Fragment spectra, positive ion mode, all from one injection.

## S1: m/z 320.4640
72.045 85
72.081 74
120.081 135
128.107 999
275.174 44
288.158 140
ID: By mass alone: 120.081 C8H10N+, 72.081 C4H10N+, 72.045 C3H6NO+. No confident formula. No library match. It comes off at 3.8 min.

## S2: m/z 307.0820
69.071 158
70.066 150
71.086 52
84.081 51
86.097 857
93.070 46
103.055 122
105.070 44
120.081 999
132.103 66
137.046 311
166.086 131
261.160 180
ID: Ion formula probably C16H11N4O3+. This spectrum alone may not be enough to confirm it. It comes off at 3.7 min.

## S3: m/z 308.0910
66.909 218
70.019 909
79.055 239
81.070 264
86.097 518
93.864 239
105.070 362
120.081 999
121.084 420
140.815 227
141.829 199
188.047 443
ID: By mass alone: 86.097 C5H12N+, 81.070 C6H9+, 79.055 C6H7+. Possible markers: 86.097 (leucine or isoleucine immonium). No confident formula. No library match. It comes off at 3.9 min.

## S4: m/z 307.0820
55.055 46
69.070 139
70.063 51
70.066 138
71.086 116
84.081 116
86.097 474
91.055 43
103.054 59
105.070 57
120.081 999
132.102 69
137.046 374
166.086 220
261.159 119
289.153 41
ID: Ion formula probably C16H11N4O3+. This spectrum alone may not be enough to confirm it. It comes off at 3.8 min.

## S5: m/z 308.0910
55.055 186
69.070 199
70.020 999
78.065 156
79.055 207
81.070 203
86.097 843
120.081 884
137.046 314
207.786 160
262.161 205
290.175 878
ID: By mass alone: 86.097 C5H12N+, 81.070 C6H9+, 79.055 C6H7+, 69.070 C5H9+, 55.055 C4H7+. Possible markers: 86.097 (leucine or isoleucine immonium). No confident formula. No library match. It comes off at 3.7 min.

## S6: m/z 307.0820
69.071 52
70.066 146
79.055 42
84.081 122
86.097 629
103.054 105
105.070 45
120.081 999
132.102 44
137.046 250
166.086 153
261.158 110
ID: Ion formula probably C16H11N4O3+. This spectrum alone may not be enough to confirm it. It comes off at 3.8 min.

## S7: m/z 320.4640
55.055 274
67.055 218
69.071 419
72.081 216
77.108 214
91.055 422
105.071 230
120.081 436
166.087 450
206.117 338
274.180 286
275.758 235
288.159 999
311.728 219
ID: By mass alone: 120.081 C8H10N+, 105.071 C8H9+, 91.055 C7H7+, 69.071 C5H9+, 55.055 C4H7+. Possible markers: 120.081 (phenylalanine immonium), 91.055 (benzyl or tropylium). No confident formula. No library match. It comes off at 3.9 min.

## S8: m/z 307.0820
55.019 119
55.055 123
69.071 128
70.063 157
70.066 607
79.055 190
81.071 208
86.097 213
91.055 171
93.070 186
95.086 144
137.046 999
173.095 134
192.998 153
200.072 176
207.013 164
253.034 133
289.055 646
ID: Ion formula probably C16H11N4O3+. This spectrum alone may not be enough to confirm it. It comes off at 3.9 min.

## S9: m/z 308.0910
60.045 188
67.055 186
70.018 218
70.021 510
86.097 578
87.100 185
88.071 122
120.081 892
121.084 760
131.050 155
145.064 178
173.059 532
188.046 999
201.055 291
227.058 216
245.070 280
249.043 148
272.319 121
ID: By mass alone: 120.081 C8H10N+, 86.097 C5H12N+, 67.055 C5H7+, 60.045 C2H6NO+. Possible markers: 120.081 (phenylalanine immonium), 86.097 (leucine or isoleucine immonium). Formula candidates: C10H18N3O6S+ (80% of fragment height). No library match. It comes off at 3.8 min.

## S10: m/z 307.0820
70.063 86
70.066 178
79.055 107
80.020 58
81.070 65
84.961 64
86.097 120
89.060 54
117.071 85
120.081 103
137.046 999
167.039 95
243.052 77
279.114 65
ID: By mass alone: 120.081 C8H10N+, 117.071 C9H9+, 86.097 C5H12N+, 79.055 C6H7+, 70.066 C4H8N+. Possible markers: 70.066 (proline immonium). No confident formula. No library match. It comes off at 3.9 min.

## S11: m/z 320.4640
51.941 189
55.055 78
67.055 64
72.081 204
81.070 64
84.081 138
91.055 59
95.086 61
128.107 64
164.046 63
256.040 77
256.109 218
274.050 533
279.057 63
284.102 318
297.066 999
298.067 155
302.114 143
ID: By mass alone: 84.081 C5H10N+, 81.070 C6H9+, 72.081 C4H10N+, 67.055 C5H7+, 55.055 C4H7+. No confident formula. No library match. It comes off at 3.8 min.

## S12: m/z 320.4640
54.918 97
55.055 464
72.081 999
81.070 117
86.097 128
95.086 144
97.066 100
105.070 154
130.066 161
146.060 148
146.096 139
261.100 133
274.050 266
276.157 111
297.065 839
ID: By mass alone: 105.070 C8H9+, 95.086 C7H11+, 86.097 C5H12N+, 72.081 C4H10N+, 55.055 C4H7+. No confident formula. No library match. It comes off at 3.8 min.

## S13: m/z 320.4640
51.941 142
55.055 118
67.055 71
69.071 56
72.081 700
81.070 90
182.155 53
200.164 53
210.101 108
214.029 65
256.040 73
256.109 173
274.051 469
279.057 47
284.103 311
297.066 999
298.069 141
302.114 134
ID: By mass alone: 81.070 C6H9+, 72.081 C4H10N+, 69.071 C5H9+, 67.055 C5H7+, 55.055 C4H7+. No confident formula. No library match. It comes off at 3.8 min.

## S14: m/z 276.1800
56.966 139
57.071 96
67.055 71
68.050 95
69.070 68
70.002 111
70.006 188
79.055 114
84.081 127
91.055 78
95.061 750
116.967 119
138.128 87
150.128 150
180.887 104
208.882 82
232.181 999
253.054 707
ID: By mass alone: 150.128 C10H16N+, 95.061 C5H7N2+, 84.081 C5H10N+, 79.055 C6H7+, 57.071 C4H9+. No confident formula. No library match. It comes off at 3.9 min.

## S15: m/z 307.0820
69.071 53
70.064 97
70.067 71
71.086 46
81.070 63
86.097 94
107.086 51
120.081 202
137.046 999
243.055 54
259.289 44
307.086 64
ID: By mass alone: 120.081 C8H10N+, 107.086 C8H11+, 86.097 C5H12N+, 81.070 C6H9+, 69.071 C5H9+. Possible markers: 120.081 (phenylalanine immonium). No confident formula. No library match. It comes off at 3.9 min.

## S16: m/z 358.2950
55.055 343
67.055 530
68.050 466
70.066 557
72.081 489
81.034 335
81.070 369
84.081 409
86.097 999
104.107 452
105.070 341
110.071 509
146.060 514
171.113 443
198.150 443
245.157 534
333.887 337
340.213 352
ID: Ion formula probably C20H40NO4+. A better scan would help confirm this. Confidence 0.78. It comes off at 3.7 min.

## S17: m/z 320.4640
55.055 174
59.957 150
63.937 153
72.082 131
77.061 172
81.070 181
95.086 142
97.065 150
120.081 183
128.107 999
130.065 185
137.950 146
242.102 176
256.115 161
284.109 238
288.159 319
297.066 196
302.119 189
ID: By mass alone: 120.081 C8H10N+, 95.086 C7H11+, 81.070 C6H9+, 77.061 C3H9O2+, 55.055 C4H7+. Possible markers: 120.081 (phenylalanine immonium). No confident formula. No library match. It comes off at 3.8 min.

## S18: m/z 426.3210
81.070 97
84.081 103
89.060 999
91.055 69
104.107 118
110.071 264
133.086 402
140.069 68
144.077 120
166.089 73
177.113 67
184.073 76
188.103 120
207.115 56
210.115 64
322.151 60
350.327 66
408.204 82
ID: Peaks explained: 104.107 C5H14NO+, 84.081 C5H10N+, 81.070 C6H9+. Ion formula probably C24H44NO5+. Confidence 0.53. It comes off at 3.9 min.

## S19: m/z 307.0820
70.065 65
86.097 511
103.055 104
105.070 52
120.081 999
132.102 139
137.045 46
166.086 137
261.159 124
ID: By mass alone: 120.081 C8H10N+, 105.070 C8H9+, 103.055 C8H7+, 86.097 C5H12N+, 70.065 C4H8N+. Possible markers: 120.081 (phenylalanine immonium), 86.097 (leucine or isoleucine immonium). No confident formula. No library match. It comes off at 3.8 min.

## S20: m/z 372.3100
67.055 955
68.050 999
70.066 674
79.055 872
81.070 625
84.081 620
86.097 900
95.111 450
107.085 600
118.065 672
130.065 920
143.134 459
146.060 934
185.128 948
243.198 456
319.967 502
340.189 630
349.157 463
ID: Ion formula probably C21H42NO4+. A better scan would help confirm this. Confidence 0.78. It comes off at 3.9 min.

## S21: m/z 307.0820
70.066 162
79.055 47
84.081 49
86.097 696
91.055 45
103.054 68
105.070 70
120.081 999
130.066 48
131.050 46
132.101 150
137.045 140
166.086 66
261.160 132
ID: By mass alone: 120.081 C8H10N+, 105.070 C8H9+, 103.054 C8H7+, 86.097 C5H12N+, 70.066 C4H8N+. Possible markers: 120.081 (phenylalanine immonium), 86.097 (leucine or isoleucine immonium), 70.066 (proline immonium). No confident formula. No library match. It comes off at 3.9 min.

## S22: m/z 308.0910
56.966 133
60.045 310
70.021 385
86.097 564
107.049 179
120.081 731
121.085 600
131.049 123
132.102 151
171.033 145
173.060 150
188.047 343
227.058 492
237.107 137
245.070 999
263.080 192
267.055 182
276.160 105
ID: By mass alone: 120.081 C8H10N+, 86.097 C5H12N+, 60.045 C2H6NO+. Possible markers: 120.081 (phenylalanine immonium), 86.097 (leucine or isoleucine immonium). Formula candidates: C10H18N3O6S+ (80% of fragment height). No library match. It comes off at 3.8 min.

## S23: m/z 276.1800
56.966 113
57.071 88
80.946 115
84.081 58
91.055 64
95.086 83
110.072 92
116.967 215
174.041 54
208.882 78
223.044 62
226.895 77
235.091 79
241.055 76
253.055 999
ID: By mass alone: 95.086 C7H11+, 91.055 C7H7+, 84.081 C5H10N+, 57.071 C4H9+. No confident formula. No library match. It comes off at 3.9 min.

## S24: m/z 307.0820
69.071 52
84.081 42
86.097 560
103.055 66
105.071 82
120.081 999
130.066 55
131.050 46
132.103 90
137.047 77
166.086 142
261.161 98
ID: By mass alone: 130.066 C9H8N+, 120.081 C8H10N+, 105.071 C8H9+, 103.055 C8H7+, 86.097 C5H12N+. Possible markers: 120.081 (phenylalanine immonium), 86.097 (leucine or isoleucine immonium). No confident formula. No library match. It comes off at 3.8 min.

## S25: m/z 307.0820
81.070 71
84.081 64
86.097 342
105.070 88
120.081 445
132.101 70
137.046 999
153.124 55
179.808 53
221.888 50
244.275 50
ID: By mass alone: 120.081 C8H10N+, 105.070 C8H9+, 86.097 C5H12N+, 84.081 C5H10N+, 81.070 C6H9+. Possible markers: 120.081 (phenylalanine immonium), 86.097 (leucine or isoleucine immonium). No confident formula. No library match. It comes off at 3.9 min.

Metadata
Sample origin: Papio
Mass spectrometer: Q Exactive
Preparation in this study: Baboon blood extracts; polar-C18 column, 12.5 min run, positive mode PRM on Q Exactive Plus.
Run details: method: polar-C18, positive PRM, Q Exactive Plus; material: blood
Data set: Massive UTEP BB Pos PRM 04192019
